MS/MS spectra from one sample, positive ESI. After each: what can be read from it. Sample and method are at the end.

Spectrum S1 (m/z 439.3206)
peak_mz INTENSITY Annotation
81.070 0.75 C6H9+
83.086 0.15 C6H11+
93.070 0.12 C7H9+
95.086 0.75 C7H11+
105.070 0.09 C8H9+
107.086 0.18 C8H11+
109.101 0.28 C8H13+
119.086 0.12 C9H11+
121.102 0.13 C9H13+
123.117 0.11 C9H15+
133.102 0.11 C10H13+
135.081 0.08 C9H11O+
135.117 0.12 C10H15+
137.132 0.32 C10H17+
145.101 0.10 C11H13+
149.133 0.12 C11H17+
159.117 0.12 C12H15+
161.096 0.08 C11H13O+
161.133 0.08 C12H17+
173.096 0.08 C12H13O+
187.149 0.09 C14H19+
201.127 0.08 C14H17O+
201.164 0.05 C15H21+
273.149 0.08 C17H21O3+
275.165 0.18 C17H23O3+
301.180 0.39 C19H25O3+
421.309 0.24 C29H41O2+ (loss of H2O)
439.321 1.00 C29H43O3+ precursor
What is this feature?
Ion formula C29H43O3+; adduct and structure open. This scan alone may not settle the call. Retention time: 328 s.

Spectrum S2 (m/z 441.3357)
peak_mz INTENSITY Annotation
81.070 0.16 C6H9+
83.086 0.16 C6H11+
93.070 0.12 C7H9+
95.086 0.29 C7H11+
97.101 0.09 C7H13+
102.092 0.07
107.086 0.16 C8H11+
109.101 0.15 C8H13+
119.085 0.08 C9H11+
121.101 0.15 C9H13+
123.117 0.10 C9H15+
133.101 0.08 C10H13+
135.117 0.09 C10H15+
137.133 0.12 C10H17+
145.101 0.07 C11H13+
147.117 0.09 C11H15+
149.133 0.08 C11H17+
173.096 0.07 C12H13O+
283.263 0.13 C18H35O2+
284.267 0.22
285.185 0.09 C19H25O2+
301.180 0.16 C19H25O3+
303.196 0.06 C19H27O3+
340.321 0.12
341.325 0.38
405.315 0.09 C29H41O+ (loss of 2 H2O)
423.326 0.24 C29H43O2+ (loss of H2O)
441.336 1.00 C29H45O3+ precursor
What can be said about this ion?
Ion formula probably C29H45O3+. This scan alone may not settle the call. Retention time: 335 s.

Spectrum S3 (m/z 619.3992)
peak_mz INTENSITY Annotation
81.070 0.10 C6H9+
95.086 0.21 C7H11+
107.086 0.13 C8H11+
109.101 0.10 C8H13+
119.086 0.16 C9H11+
121.101 0.18 C9H13+
123.117 0.10 C9H15+
133.101 0.15 C10H13+
135.117 0.13 C10H15+
147.044 1.00 C9H7O2+
147.117 0.13 C11H15+
149.133 0.12 C11H17+
159.117 0.09 C12H15+
161.133 0.09 C12H17+
163.148 0.10 C12H19+
165.055 0.31 C9H9O3+
175.148 0.17 C13H19+
177.164 0.22 C13H21+
189.164 0.30 C14H21+
191.179 0.08 C14H23+
201.164 0.27 C15H21+
203.180 0.43 C15H23+
213.164 0.11 C16H21+
215.180 0.19 C16H23+
261.185 0.10 C17H25O2+
391.337 0.09 C29H43+
409.347 0.11 C29H45O+
437.342 0.29 C30H45O2+
Best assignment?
[M+H]+ of C39H54O6; a weak lead is 3-O-cis-Coumaroylmaslinic acid, CC1(C)CCC2(C(=O)O)CCC3(C)C(=CCC4C5(C)CC(O)C(OC(=O)C=Cc6ccc(O)cc6)C(C)(C)C5CCC43C)C2C1 or something close to it. Class: Prenol lipids. Retention time: 326 s.
Candidates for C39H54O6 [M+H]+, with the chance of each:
- 3-O-cis-Coumaroylmaslinic acid, CC1(C)CCC2(C(=O)O)CCC3(C)C(=CCC4C5(C)CC(O)C(OC(=O)C=Cc6ccc(O)cc6)C(C)(C)C5CCC43C)C2C1, p=0.17
- CC1CCC2(C(=O)O)CCC3(C)C(=CCC4C5(C)CC(O)C(OC(=O)C=Cc6ccc(O)cc6)C(C)(C)C5CCC43C)C2C1C, p=0.09
- none of these, p=0.74

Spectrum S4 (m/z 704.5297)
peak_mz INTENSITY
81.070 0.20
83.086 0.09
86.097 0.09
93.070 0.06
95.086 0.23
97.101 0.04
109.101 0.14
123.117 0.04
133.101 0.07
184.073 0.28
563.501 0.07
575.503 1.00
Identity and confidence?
Low-mass fragments fit 133.101 C10H13+, 109.101 C8H13+, 95.086 C7H11+, 93.070 C7H9+, 86.097 C5H12N+, 83.086 C6H11+, 81.070 C6H9+. Retention time: 331 s.

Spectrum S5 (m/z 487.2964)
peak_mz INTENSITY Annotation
263.047 0.47 C13H12O4P+
319.109 0.59 C17H20O4P+
375.172 1.00 C21H28O4P+
431.235 0.17 C25H36O4P+ (loss of C4H8)
Annotation?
Tentatively CC(C)(C)c1cc2c(c(C(C)(C)C)c1)OP(=O)(O)Oc1c(cc(C(C)(C)C)cc1C(C)(C)C)C2 (C29H43O4P, [M+H]+). Class: Organic phosphoric acids and derivatives. Retention time: 333 s.
Candidates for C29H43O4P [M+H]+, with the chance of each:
- CC(C)(C)c1cc2c(c(C(C)(C)C)c1)OP(=O)(O)Oc1c(cc(C(C)(C)C)cc1C(C)(C)C)C2, p=0.54
- CC(C)(C)c1ccc2c(C(C)(C)C)c1Cc1c(C(C)(C)C)ccc(c1C(C)(C)C)OP(=O)(O)O2, p=0.04
- COP1(=O)Oc2c(cc(C(C)(C)C)cc2C(C)(C)C)-c2cc(C(C)(C)C)cc(C(C)(C)C)c2O1, p=0.04
- CC(C)(C)c1cc2c(c(C(C)(C)C)c1)Cc1c(cc(C(C)(C)C)cc1C(C)(C)C)OP(=O)(O)O2, p=0.04
- none of these, p=0.34

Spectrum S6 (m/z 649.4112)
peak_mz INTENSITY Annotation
81.070 0.04 C6H9+
95.086 0.12 C7H11+
107.086 0.06 C8H11+
109.101 0.07 C8H13+
119.086 0.09 C9H11+
121.101 0.09 C9H13+
123.117 0.05 C9H15+
133.101 0.08 C10H13+
135.117 0.07 C10H15+
145.029 0.21 C9H5O2+
147.117 0.07 C11H15+
149.132 0.07 C11H17+
159.116 0.05 C12H15+
161.133 0.05 C12H17+
163.148 0.04 C12H19+
175.148 0.10 C13H19+
177.055 1.00 C10H9O3+
177.164 0.10 C13H21+
189.164 0.17 C14H21+
195.065 0.30 C10H11O4+
201.164 0.16 C15H21+
203.180 0.23 C15H23+
213.164 0.07 C16H21+
215.180 0.09 C16H23+
261.185 0.05 C17H25O2+
391.336 0.05 C29H43+
409.346 0.05 C29H45O+
437.341 0.16 C30H45O2+
Which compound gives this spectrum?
[M+H]+ of C40H56O7; a weak lead is Eucalyptolic acid, COc1cc(C=CC(=O)OC2C(O)CC3(C)C(CCC4(C)C3CC=C3C5CC(C)(C)CCC5(C(=O)O)CCC34C)C2(C)C)ccc1O or something close to it. Class: Prenol lipids. Retention time: 328 s.

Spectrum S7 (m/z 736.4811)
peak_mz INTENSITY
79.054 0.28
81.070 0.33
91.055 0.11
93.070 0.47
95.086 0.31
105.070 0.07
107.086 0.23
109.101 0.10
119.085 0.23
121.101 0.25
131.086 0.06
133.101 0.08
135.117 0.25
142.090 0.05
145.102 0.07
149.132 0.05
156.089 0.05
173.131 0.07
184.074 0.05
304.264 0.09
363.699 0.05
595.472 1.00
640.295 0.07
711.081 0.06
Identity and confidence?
Low-mass fragments fit 145.102 C11H13+, 135.117 C10H15+, 133.101 C10H13+, 131.086 C10H11+, 121.101 C9H13+, 119.085 C9H11+, 109.101 C8H13+, 107.086 C8H11+, 105.070 C8H9+, 95.086 C7H11+, 93.070 C7H9+, 91.055 C7H7+, 81.070 C6H9+, 79.054 C6H7+. Candidate ion formulas, none certain: C44H66NO8+ 0.11. Retention time: 331 s.

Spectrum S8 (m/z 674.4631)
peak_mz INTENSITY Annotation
83.049 0.11 C5H7O+
101.060 0.05 C5H9O2+
107.049 0.14 C7H7O+ hydroxybenzyl
149.060 0.11 C9H9O2+
161.081 0.07 C7H13O4+
163.112 0.30 C11H15O+
219.175 0.14 C15H23O+
267.123 1.00 C14H19O5+
323.185 0.92 C18H27O5+
415.175 0.36
433.186 0.23 C23H29O8+
471.238 0.32
489.249 0.16 C27H37O8+
527.301 0.36
545.311 0.04 C31H45O8+
Which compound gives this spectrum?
[M+NH4]+ of C39H60O8, probably CC(C)(C)c1cc(CCC(=O)OCC(CO)(CO)COC(=O)CCc2cc(C(C)(C)C)c(O)c(C(C)(C)C)c2)cc(C(C)(C)C)c1O. Class: Benzene and substituted derivatives. Retention time: 336 s.
Candidates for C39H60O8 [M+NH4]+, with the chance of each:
- CC(C)(C)c1cc(CCC(=O)OCC(CO)(CO)COC(=O)CCc2cc(C(C)(C)C)c(O)c(C(C)(C)C)c2)cc(C(C)(C)C)c1O, p=0.77
- none of these, p=0.23

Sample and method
Source: Cucumis melo
Instrument: Q Exactive
This injection: treatment: Bacillus FZB42; material: root
Study: bacterized plants
